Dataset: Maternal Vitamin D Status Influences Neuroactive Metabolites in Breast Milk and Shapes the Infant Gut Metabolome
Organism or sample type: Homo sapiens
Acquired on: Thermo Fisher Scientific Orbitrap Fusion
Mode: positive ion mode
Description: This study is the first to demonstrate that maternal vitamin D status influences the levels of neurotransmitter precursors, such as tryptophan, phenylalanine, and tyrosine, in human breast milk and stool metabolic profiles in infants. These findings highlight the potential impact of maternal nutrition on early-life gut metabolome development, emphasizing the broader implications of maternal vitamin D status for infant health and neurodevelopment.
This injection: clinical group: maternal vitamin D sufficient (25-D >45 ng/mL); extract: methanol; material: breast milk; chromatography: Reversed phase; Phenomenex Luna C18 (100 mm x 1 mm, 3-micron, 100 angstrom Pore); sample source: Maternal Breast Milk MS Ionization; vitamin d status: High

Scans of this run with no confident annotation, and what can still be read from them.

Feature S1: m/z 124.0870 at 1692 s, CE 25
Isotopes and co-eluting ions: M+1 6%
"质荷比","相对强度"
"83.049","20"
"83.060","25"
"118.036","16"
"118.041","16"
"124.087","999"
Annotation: Ion formula C6H10N3+; adduct and structure open.

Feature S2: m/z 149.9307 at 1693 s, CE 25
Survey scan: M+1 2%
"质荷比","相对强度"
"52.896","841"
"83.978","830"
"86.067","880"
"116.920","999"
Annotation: Reads as inorganic or metal-containing ion. Estimated probability 0.65.

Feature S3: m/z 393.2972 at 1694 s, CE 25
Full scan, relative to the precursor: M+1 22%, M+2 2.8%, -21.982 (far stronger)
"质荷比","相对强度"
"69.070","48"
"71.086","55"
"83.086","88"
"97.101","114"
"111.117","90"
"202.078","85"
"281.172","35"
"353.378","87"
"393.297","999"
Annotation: C22H42NaO4+; most likely C22H42O4 as [M+Na]+. No structure assigned. A better scan would help confirm this. Estimated probability 0.93.
Structure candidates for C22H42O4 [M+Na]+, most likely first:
Di(2-ethylhexyl) adipate, CCCCC(CC)COC(=O)CCCCC(=O)OCC(CC)CCCC: 0.30
Dioctyl adipate, CCCCCCCCOC(=O)CCCCC(=O)OCCCCCCCC: 0.08
bis(6-methylheptyl) hexanedioate, CC(C)CCCCCOC(=O)CCCCC(=O)OCCCCCC(C)C: 0.04
bis(6-methylheptyl) 3-methylpentanedioate, CC(C)CCCCCOC(=O)CC(C)CC(=O)OCCCCCC(C)C: 0.03
other: 0.55
Peak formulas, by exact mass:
69.070 = C5H9+
71.086 = C5H11+
83.086 = C6H11+
97.101 = C7H13+
111.117 = C8H15+
281.172 = C14H26NaO4+
393.297 = C22H42NaO4+ (precursor)
